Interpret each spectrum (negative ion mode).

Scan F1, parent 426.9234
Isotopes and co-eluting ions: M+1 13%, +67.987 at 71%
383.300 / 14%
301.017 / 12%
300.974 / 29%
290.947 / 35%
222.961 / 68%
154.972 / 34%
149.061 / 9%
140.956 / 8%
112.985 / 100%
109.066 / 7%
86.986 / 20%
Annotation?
Reads as inorganic or metal-containing ion. Estimated probability 0.80. Elutes at 567 s. Energy setting: 40.

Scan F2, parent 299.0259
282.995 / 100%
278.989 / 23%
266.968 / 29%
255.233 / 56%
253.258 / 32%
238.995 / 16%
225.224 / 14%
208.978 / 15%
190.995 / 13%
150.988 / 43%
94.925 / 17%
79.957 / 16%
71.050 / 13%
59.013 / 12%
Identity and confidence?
No confident formula. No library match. The spectrum may be mixed. Elutes at 567 s. Energy setting: 40.

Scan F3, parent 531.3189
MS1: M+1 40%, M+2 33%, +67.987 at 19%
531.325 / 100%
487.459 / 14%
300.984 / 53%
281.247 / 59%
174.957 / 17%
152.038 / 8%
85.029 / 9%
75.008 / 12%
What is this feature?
No confident formula. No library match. Elutes at 568 s. Energy setting: 40.

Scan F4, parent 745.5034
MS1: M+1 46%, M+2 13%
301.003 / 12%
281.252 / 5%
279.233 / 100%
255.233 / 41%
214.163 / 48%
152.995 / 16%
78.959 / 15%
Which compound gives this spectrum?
Ion formula C40H74O10P-; adduct and structure open. Elutes at 568 s. Energy setting: 40.

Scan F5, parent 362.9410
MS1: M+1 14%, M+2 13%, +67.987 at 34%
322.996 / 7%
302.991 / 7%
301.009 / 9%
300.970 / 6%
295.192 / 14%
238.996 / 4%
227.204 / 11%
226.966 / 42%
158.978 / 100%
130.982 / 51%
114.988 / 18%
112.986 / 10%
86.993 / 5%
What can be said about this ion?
Reads as inorganic or metal-containing ion. Estimated probability 0.80. Elutes at 568 s. Energy setting: 40.

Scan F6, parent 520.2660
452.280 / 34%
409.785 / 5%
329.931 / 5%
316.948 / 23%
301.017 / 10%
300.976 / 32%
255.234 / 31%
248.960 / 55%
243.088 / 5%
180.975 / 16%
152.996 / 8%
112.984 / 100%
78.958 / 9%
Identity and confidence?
Tentative composition C22H44NNaO9P-. This ion alone may not settle the call. The spectrum may be mixed. Elutes at 568 s. Energy setting: 40.

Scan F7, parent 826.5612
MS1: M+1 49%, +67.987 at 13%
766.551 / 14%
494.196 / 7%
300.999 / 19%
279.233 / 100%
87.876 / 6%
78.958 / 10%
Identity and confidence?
Tentative composition C45H81NO10P-. Elutes at 569 s. Energy setting: 40.

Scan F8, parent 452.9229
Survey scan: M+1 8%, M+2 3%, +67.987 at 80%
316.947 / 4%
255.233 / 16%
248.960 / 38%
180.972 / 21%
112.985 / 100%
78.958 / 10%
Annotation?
Reads as inorganic or metal-containing ion. Estimated probability 0.80. Elutes at 569 s. Energy setting: 40.

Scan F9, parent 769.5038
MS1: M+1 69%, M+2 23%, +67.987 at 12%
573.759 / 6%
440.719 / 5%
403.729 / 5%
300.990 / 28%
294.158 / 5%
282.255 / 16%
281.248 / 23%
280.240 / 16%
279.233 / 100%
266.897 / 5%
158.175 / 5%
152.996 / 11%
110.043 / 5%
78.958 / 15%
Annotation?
Ion formula C42H74O10P-; adduct and structure open. Elutes at 569 s. Energy setting: 40.

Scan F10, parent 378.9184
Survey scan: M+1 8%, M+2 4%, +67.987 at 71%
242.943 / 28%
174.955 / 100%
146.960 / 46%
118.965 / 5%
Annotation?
Reads as inorganic or metal-containing ion. Estimated probability 0.80. Elutes at 569 s. Energy setting: 40.

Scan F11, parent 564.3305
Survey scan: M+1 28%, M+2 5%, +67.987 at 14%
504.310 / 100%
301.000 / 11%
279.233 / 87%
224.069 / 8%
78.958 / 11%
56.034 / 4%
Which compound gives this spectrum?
Tentative composition C27H51NO9P-. This scan alone may not settle the call. Elutes at 570 s. Energy setting: 40.

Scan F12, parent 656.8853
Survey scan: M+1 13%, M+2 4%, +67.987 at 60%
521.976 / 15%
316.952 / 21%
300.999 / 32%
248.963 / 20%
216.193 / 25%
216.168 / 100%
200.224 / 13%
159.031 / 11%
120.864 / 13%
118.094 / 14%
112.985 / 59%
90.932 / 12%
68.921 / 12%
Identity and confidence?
Reads as inorganic or metal-containing ion. This scan alone may not settle the call. Estimated probability 0.78. Elutes at 570 s. Energy setting: 40.

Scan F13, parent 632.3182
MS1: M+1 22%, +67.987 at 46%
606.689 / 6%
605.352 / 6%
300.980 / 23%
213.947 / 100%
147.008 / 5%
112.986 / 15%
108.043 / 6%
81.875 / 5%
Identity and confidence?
Tentative composition C28H52NNaO11P-. This ion alone may not settle the call. Estimated probability 0.78. Elutes at 570 s. Energy setting: 40.
Fragment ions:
108.043 C4H7NNaO-
112.986 C2H2NaO4-

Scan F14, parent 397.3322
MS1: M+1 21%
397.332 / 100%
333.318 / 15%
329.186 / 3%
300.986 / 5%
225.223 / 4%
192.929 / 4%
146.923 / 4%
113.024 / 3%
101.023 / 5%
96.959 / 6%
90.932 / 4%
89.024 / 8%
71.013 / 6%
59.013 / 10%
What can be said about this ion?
No confident formula. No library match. Elutes at 570 s. Energy setting: 40.

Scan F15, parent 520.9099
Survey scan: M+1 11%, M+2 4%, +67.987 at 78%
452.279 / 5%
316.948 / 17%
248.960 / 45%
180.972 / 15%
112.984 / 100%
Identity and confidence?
Reads as inorganic or metal-containing ion. Estimated probability 0.80. Elutes at 570 s. Energy setting: 40.

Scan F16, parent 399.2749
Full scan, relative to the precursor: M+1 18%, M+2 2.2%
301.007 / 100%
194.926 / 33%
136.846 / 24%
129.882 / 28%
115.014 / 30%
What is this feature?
Tentative composition C22H39O6-. Elutes at 570 s. Energy setting: 40.

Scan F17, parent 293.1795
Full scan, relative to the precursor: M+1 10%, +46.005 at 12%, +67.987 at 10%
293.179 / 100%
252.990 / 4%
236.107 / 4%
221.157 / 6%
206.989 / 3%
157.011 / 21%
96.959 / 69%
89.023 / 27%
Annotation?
Candidate ion formulas, none certain: C14H29O4S- 0.72. If right, neutral C14H30O4S, [M-H]-. Assuming C14H29O4S-: assigned ions: 221.157 C11H25O2S-, 96.959 HO4S-, 89.023 C3H5O3-. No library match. Elutes at 571 s. Energy setting: 40.

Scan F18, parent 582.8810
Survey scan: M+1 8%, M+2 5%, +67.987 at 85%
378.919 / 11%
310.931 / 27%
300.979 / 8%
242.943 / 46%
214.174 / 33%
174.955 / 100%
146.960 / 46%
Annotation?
Reads as inorganic or metal-containing ion. Estimated probability 0.80. Elutes at 571 s. Energy setting: 40.

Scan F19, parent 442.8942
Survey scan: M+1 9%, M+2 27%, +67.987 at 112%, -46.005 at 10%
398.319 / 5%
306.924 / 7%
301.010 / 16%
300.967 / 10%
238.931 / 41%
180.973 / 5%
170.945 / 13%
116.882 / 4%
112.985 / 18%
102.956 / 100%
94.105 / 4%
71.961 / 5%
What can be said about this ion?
Reads as inorganic or metal-containing ion. Estimated probability 0.80. Elutes at 572 s. Energy setting: 40.

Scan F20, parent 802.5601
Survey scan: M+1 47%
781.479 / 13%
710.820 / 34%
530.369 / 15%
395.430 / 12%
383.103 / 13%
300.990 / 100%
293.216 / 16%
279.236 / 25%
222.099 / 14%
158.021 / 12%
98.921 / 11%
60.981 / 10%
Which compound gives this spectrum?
Ion formula C43H81NO10P-; adduct and structure open. Elutes at 572 s. Energy setting: 40.

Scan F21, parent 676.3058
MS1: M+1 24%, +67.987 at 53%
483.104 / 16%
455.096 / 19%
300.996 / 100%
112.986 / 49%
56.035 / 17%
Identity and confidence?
Candidate ion formulas, none certain: C43H44F2NO2S- 0.13; C40H45F3NO3S- 0.12. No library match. Elutes at 573 s. Energy setting: 40.

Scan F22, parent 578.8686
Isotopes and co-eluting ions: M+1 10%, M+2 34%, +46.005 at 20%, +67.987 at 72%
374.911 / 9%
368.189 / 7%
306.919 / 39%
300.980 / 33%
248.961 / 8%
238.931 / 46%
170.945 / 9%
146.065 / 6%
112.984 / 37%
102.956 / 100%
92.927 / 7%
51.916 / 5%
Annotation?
Reads as inorganic or metal-containing ion. Estimated probability 0.80. Elutes at 573 s. Energy setting: 40.

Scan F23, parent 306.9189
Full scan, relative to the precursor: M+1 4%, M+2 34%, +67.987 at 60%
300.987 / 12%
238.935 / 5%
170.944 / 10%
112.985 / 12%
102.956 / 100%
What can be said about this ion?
Reads as inorganic or metal-containing ion. Estimated probability 0.80. Elutes at 573 s. Energy setting: 40.

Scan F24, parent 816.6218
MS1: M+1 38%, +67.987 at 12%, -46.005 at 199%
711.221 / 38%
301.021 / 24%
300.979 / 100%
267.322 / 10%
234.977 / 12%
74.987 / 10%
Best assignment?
Tentative composition C45H86NO11-. This ion alone may not settle the call. Some main peaks are unassigned, so the spectrum may be mixed. Elutes at 574 s. Energy setting: 40.

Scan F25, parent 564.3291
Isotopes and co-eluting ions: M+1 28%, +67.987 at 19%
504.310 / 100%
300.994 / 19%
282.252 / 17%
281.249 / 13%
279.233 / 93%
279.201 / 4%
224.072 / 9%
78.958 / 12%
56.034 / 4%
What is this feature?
Ion formula C27H51NO9P-; adduct and structure open. This scan alone may not settle the call. Elutes at 574 s. Energy setting: 40.

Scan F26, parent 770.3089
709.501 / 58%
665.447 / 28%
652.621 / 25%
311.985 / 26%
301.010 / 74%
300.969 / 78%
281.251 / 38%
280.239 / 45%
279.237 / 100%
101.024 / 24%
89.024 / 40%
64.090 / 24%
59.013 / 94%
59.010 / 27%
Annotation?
No confident formula. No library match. The spectrum may be mixed. Elutes at 575 s. Energy setting: 40.

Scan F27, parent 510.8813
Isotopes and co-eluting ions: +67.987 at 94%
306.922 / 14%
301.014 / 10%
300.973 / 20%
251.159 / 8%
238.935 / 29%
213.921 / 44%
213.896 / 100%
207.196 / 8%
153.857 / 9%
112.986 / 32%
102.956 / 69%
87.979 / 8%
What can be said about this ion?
Reads as inorganic or metal-containing ion. Estimated probability 0.65. Elutes at 575 s. Energy setting: 40.

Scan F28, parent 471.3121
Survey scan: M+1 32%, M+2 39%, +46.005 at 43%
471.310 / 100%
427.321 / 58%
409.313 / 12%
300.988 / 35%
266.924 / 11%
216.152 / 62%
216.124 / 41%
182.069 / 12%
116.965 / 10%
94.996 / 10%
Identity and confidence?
Tentative composition C29H43O5-. Elutes at 575 s. Energy setting: 40.

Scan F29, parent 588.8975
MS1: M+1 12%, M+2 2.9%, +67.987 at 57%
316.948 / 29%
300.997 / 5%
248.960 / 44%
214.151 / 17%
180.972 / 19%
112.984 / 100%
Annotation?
Reads as inorganic or metal-containing ion. Estimated probability 0.80. Elutes at 576 s. Energy setting: 40.

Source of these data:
Organism or sample type: Triticum aestivum
MS platform: Thermo Q Exactive HF-X Orbitrap
Preparation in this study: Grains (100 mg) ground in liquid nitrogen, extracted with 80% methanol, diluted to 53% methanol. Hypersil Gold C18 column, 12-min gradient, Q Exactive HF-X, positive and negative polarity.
Material: grain
Method: negative polarity, C18
Extract: 80% methanol
Strain: Zhengmai 7698
Sample: sample source: wheat grains
Data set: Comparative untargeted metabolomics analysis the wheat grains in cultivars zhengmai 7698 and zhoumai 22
